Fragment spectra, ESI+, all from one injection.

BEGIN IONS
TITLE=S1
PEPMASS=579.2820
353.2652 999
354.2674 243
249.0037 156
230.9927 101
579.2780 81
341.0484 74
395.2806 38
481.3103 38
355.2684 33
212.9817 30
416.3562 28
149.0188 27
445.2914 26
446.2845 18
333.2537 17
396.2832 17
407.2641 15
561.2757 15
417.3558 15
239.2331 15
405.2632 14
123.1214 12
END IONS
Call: Tentatively the lipid SQMG 16:0 (C25H48O11S, [M+Na]+). Eluted at 399 s.
Annotated peaks: 579.2780 = C25H48NaO11S+ precursor; 353.2652 = C19H38NaO4+

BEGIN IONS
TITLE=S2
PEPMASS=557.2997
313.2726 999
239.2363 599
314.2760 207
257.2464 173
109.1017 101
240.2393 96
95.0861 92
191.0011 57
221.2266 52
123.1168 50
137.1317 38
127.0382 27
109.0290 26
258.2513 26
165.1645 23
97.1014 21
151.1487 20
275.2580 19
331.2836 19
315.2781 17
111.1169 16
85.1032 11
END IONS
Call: Tentatively the lipid SQMG 16:0 (C25H48O11S, [M+H]+). Eluted at 400 s.
Annotated peaks: 313.2726 = C19H37O3+; 257.2464 = C16H33O2+; 239.2363 = C16H31O+; 221.2266 = C16H29+; 191.0011 = C6H7O5S+; 123.1168 = C9H15+; 109.1017 = C8H13+; 95.0861 = C7H11+

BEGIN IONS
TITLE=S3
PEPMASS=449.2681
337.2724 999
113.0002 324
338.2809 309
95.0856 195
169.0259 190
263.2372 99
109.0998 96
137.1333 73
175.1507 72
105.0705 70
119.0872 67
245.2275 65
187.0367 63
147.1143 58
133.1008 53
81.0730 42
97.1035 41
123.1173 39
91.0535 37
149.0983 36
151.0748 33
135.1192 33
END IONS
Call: [M+H]+ of C22H41O7P; a weak lead is CCCCCC=CCC=CCCCCCCCC(=O)OCC(O)COP(=O)(O)OC or something close to it. Eluted at 439 s.
Annotated peaks: 337.2724 = C21H37O3+; 263.2372 = C18H31O+; 245.2275 = C18H29+; 187.0367 = C4H12O6P+; 169.0259 = C4H10O5P+; 137.1333 = C10H17+; 133.1008 = C10H13+; 113.0002 = CH6O4P+; 105.0705 = C8H9+; 95.0856 = C7H11+
Candidates for C22H41O7P [M+H]+, with the chance of each: CCCCCC=CCC=CCCCCCCCC(=O)OCC(O)COP(=O)(O)OC: 0.26; CCCCCC=CCC=CCCCCCCCC(=O)OC(CO)COP(=O)(O)OC (in silico): 0.05; not listed: 0.69

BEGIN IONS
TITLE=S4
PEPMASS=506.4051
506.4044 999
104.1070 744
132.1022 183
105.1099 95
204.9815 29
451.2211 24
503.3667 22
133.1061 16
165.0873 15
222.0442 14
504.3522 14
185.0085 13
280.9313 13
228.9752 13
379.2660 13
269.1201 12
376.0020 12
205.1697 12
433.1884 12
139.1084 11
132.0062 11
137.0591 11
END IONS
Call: Fragments with one fitting formula: 132.1022 C6H14NO2+, 104.1070 C5H14NO+. Possible markers: 104.1070 (choline). Ranked ion formulas (unconfirmed): C27H56NO7+ 0.12. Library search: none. Eluted at 456 s.

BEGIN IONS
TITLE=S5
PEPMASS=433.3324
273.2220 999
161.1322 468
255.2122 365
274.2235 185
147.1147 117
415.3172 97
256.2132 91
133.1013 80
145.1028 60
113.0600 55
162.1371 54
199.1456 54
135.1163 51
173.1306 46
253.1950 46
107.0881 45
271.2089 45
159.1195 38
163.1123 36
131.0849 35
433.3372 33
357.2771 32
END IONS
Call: Likely formula C27H44O4 ([M+H]+, ion C27H45O4+). This scan alone may not settle the call. Eluted at 482 s.
Annotated peaks: 273.2220 = C19H29O+; 161.1322 = C12H17+; 135.1163 = C10H15+; 133.1013 = C10H13+; 113.0600 = C6H9O2+
Candidates for C27H44O4 [M+H]+, with the chance of each: Gitogenin, CC1CCC2(OC1)OC1CC3C4CCC5CC(O)C(O)CC5(C)C4CCC3(C)C1C2C: 0.12; 5beta-spirostan-1beta,3alpha-diol, CC1CCC2(OC1)OC1CC3C4CCC5CC(O)CC(O)C5(C)C4CCC3(C)C1C2C: 0.09; Rockogenin, CC1CCC2(OC1)OC1CC3C4CCC5CC(O)CCC5(C)C4CC(O)C3(C)C1C2C: 0.05; Digalogenin, CC1CCC2(OC1)OC1C(O)C3C4CCC5CC(O)CCC5(C)C4CCC3(C)C1C2C: 0.05; Chlorogenin, CC1CCC2(OC1)OC1CC3C4CC(O)C5CC(O)CCC5(C)C4CCC3(C)C1C2C: 0.04; not listed: 0.65

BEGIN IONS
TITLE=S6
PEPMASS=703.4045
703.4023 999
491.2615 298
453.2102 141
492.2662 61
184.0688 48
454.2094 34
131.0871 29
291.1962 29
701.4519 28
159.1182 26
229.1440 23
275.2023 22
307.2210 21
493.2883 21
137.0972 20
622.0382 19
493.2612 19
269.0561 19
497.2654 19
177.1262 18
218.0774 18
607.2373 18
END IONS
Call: Formula: undetermined. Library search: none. Eluted at 550 s.

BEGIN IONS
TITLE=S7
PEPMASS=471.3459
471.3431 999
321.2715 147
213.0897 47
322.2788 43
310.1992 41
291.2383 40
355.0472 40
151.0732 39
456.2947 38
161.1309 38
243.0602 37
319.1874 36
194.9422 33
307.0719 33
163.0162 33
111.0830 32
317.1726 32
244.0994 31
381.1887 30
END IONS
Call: Best ion formula, uncertain: C28H48NaO4+. This scan alone may not settle the call. Eluted at 564 s.

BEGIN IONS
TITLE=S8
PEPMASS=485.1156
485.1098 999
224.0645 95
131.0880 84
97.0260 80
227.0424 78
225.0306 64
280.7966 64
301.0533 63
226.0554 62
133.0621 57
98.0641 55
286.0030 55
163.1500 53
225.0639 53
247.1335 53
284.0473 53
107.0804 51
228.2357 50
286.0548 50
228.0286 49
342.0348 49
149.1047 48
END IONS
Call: Best ion formula, uncertain: C23H21F3N2NaO3S+. Another ion of the same compound would help confirm this. Eluted at 599 s.
Annotated peaks: 485.1098 = C23H21F3N2NaO3S+ precursor; 342.0348 = C16H8F3NNaO3+; 149.1047 = C7H14N2Na+; 133.0621 = C7H10NaO+; 131.0880 = C7H15S+

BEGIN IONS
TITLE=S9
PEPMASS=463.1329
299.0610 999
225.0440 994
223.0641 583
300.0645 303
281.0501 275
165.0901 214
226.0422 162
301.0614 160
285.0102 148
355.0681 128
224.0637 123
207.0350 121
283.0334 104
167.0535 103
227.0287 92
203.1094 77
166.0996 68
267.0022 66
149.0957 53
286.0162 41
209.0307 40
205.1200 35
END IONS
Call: Formula: undetermined. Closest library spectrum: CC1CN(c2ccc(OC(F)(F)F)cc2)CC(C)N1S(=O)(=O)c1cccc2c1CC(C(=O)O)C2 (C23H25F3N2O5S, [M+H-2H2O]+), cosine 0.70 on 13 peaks; too weak to name it. Eluted at 599 s.

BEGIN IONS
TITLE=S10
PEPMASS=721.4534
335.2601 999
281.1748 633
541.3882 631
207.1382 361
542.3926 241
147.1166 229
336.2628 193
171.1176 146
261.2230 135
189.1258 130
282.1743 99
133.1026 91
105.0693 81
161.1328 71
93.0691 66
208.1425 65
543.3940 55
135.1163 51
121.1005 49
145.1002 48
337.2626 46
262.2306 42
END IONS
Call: Mass differences fit C6H12O6 to 541.3882. Fragments with one fitting formula: 171.1176 C13H15+, 161.1328 C12H17+, 147.1166 C11H15+, 135.1163 C10H15+, 105.0693 C8H9+. Formula: undetermined. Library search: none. Eluted at 634 s.

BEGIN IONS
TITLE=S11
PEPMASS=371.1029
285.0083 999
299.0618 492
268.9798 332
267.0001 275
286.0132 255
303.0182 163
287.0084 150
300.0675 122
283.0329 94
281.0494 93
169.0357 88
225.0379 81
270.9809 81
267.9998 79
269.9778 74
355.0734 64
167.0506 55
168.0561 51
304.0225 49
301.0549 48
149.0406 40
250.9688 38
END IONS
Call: Reads as siloxane background ion. Eluted at 704 s.

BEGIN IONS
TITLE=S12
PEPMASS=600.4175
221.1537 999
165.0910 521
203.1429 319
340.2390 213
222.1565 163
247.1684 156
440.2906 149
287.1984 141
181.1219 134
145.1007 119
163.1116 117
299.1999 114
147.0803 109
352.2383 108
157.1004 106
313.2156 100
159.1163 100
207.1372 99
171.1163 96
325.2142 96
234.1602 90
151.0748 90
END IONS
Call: Fragments with one fitting formula: 171.1163 C13H15+, 163.1116 C11H15O+, 159.1163 C12H15+, 145.1007 C11H13+. Formula: undetermined. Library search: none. Eluted at 732 s.

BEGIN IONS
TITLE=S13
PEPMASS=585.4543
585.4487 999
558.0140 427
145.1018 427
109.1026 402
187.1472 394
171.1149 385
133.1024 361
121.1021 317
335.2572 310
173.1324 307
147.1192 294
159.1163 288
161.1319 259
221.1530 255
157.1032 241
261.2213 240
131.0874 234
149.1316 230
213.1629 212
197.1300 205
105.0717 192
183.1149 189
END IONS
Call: Ion formula C37H61O5+; adduct and structure open. This scan alone may not settle the call. Eluted at 738 s.

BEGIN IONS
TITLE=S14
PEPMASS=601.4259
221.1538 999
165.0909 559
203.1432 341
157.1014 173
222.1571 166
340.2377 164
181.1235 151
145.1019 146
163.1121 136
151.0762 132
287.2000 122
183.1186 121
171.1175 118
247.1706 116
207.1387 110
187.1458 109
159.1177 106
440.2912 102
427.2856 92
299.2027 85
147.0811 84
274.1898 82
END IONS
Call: Best ion formula, uncertain: C40H57O4+. Eluted at 767 s.
Annotated peaks: 440.2912 = C28H40O4+•; 427.2856 = C27H39O4+; 287.2000 = C19H27O2+; 221.1538 = C14H21O2+; 207.1387 = C13H19O2+; 203.1432 = C14H19O+; 171.1175 = C13H15+; 165.0909 = C10H13O2+; 163.1121 = C11H15O+; 159.1177 = C12H15+; 157.1014 = C12H13+; 151.0762 = C9H11O2+; 147.0811 = C10H11O+; 145.1019 = C11H13+

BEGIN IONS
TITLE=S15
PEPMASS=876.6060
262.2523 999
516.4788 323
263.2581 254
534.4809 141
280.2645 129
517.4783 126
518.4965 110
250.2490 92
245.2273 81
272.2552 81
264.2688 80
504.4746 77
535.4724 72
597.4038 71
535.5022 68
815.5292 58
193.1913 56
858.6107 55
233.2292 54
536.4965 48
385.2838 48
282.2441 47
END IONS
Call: Tentatively the lipid Hex2Cer 34:2;O3 (C46H85NO14, [M+H]+). This scan alone may not settle the call. Eluted at 780 s.
Annotated peaks: 535.4724 = C34H63O4+; 516.4788 = C34H62NO2+; 280.2645 = C18H34NO+; 264.2688 = C18H34N+; 262.2523 = C18H32N+; 245.2273 = C18H29+

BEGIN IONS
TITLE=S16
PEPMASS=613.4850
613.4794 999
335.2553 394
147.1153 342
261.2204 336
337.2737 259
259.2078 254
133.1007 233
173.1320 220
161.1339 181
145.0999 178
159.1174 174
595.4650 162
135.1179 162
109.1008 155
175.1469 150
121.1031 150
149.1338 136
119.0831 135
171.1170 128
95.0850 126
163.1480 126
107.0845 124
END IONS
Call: Ion formula C39H65O5+; adduct and structure open. This scan alone may not settle the call. Eluted at 799 s.

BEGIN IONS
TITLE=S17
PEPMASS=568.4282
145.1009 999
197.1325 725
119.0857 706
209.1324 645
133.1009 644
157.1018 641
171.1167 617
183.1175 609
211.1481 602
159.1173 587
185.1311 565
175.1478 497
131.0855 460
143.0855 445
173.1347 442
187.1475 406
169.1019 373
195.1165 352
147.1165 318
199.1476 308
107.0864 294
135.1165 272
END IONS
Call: Fragments with one fitting formula: 171.1167 C13H15+, 169.1019 C13H13+, 159.1173 C12H15+, 157.1018 C12H13+, 147.1165 C11H15+, 145.1009 C11H13+, 143.0855 C11H11+, 135.1165 C10H15+, 133.1009 C10H13+, 131.0855 C10H11+, 119.0857 C9H11+. Ranked ion formulas (unconfirmed): C38H54N3O+ 0.26. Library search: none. Eluted at 818 s.

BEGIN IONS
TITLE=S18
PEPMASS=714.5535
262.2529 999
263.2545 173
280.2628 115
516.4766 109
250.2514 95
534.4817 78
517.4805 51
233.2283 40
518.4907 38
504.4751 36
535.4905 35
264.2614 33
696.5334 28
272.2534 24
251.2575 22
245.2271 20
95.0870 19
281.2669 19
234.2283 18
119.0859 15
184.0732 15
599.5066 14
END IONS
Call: Likely formula C40H75NO9 ([M+H]+, ion C40H76NO9+). Likely class: Sphingolipids. Eluted at 844 s.
Annotated peaks: 516.4766 = C34H62NO2+; 280.2628 = C18H34NO+; 262.2529 = C18H32N+

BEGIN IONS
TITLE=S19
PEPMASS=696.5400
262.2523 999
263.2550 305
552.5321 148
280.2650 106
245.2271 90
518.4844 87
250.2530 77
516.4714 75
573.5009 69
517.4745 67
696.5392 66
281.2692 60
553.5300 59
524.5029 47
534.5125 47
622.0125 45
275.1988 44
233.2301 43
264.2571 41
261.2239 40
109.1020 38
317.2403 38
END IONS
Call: Likely formula C40H73NO8 ([M+H]+, ion C40H74NO8+). Likely class: Sphingolipids. This scan alone may not settle the call. Eluted at 845 s.
Annotated peaks: 696.5392 = C40H74NO8+ precursor; 524.5029 = C33H66NO3+; 517.4745 = C38H61+; 262.2523 = C18H32N+; 250.2530 = C17H32N+; 245.2271 = C18H29+

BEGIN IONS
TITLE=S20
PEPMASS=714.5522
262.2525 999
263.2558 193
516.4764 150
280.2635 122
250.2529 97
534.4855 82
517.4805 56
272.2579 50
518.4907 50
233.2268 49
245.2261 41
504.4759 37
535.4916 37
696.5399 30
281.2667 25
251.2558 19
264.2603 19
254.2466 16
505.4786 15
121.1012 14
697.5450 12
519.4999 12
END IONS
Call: Likely formula C40H75NO9 ([M+H]+, ion C40H76NO9+). Likely class: Sphingolipids. Eluted at 845 s.
Annotated peaks: 516.4764 = C34H62NO2+; 280.2635 = C18H34NO+; 272.2579 = C16H34NO2+; 262.2525 = C18H32N+; 250.2529 = C17H32N+; 245.2261 = C18H29+; 233.2268 = C17H29+

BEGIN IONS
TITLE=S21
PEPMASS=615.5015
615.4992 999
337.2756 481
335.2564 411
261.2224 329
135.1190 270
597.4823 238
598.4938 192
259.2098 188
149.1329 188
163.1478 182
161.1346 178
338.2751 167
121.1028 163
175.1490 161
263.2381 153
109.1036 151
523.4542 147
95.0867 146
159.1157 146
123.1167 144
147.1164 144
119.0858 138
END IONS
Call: Ion formula C39H67O5+; adduct and structure open. This scan alone may not settle the call. Eluted at 847 s.

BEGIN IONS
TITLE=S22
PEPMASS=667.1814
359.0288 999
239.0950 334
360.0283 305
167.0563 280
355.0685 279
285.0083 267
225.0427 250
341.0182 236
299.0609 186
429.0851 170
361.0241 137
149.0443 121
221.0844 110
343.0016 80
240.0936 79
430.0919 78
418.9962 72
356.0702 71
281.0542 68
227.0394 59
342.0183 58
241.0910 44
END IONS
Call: Reads as siloxane background ion. Eluted at 865 s.

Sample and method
Species: Homo sapiens and Solanum lycopersicum mixture
Instrument: maXis
Extract: 70/30 methanol/water, SPE Oasis HLB
Serum percent: 0
Material: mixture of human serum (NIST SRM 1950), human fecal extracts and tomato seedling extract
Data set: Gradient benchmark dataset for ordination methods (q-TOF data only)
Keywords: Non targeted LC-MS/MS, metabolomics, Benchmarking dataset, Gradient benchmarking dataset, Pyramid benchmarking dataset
